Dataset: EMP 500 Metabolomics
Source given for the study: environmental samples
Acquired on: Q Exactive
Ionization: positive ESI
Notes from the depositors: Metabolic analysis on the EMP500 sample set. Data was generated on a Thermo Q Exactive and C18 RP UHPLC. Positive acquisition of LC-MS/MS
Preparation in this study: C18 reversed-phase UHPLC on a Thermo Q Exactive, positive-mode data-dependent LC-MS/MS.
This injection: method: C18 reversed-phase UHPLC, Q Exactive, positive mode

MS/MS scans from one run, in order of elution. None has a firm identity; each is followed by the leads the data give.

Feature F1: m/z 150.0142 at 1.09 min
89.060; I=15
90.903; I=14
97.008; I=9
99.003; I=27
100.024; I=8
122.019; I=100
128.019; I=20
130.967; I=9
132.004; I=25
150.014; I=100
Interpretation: Neutral losses: H2O to 132.004, CO to 122.019.

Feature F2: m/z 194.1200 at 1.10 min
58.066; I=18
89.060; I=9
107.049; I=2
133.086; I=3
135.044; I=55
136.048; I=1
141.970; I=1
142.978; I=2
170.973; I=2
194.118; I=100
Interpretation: C11H16NO2+; most likely C11H15NO2 as [M+H]+. No structure assigned. Confidence 0.84.
Peaks:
- 194.118 precursor
- 135.044 C8H7O2+ (loss of C3H9N)
- 58.066 C3H8N+ (loss of C8H8O2)
Candidates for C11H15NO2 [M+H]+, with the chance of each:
- Butyl 4-aminobenzoate, CCCCOC(=O)c1ccc(N)cc1 0.20
- pentyl pyridine-4-carboxylate, CCCCCOC(=O)c1ccncc1 0.04
- not listed 0.76

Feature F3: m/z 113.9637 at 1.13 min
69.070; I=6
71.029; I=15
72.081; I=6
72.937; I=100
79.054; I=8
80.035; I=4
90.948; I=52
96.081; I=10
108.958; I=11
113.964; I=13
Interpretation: Likely iron adduct ion: FeC2H4NO+. Confidence 0.97.

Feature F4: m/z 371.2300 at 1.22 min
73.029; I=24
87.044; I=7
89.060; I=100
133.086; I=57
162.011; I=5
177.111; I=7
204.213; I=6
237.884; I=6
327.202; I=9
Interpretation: Likely Octaethylene glycol, OCCOCCOCCOCCOCCOCCOCCOCCO or a close isomer (C16H34O9, [M+H]+). Confidence 0.77.
Peaks:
- 327.202 C14H31O8+ (loss of C2H4O)
- 177.111 C8H17O4+ (loss of C8H18O5)
- 133.086 C6H13O3+
- 89.060 C4H9O2+
- 87.044 C4H7O2+
- 73.029 C3H5O2+
Candidates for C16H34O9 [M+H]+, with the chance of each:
- Octaethylene glycol, OCCOCCOCCOCCOCCOCCOCCOCCO 0.46
- not listed 0.54

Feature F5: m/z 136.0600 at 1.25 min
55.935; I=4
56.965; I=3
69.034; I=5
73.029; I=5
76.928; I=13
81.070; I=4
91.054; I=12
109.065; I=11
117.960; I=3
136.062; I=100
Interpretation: Ion formula probably C4H10NO4+. May be an in-source fragment.

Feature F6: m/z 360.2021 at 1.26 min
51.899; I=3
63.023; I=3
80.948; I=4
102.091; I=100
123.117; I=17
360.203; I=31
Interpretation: C17H30NO7+; most likely C17H29NO7 as [M+H]+. No structure assigned. A better scan would help confirm this. Confidence 0.85.
Peaks:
- 360.203 precursor
- 123.117 C9H15+
- 102.091 C5H12NO+
Candidates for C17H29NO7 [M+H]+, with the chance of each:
- CC1(C)CC(OC(=O)CC(CC(=O)O)C(=O)O)CC(C)(C)N1CCO (in silico) 0.11
- not listed 0.89

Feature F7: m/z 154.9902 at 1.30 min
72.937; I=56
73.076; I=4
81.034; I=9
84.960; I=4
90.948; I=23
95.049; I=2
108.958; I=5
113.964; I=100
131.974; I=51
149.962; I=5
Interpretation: Reads as inorganic or metal-containing ion. Confidence 0.80.

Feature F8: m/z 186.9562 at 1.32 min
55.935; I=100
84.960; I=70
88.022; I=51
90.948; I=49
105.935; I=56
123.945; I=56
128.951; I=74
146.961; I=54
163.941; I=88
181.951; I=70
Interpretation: Reads as inorganic or metal-containing ion. Confidence 0.80.
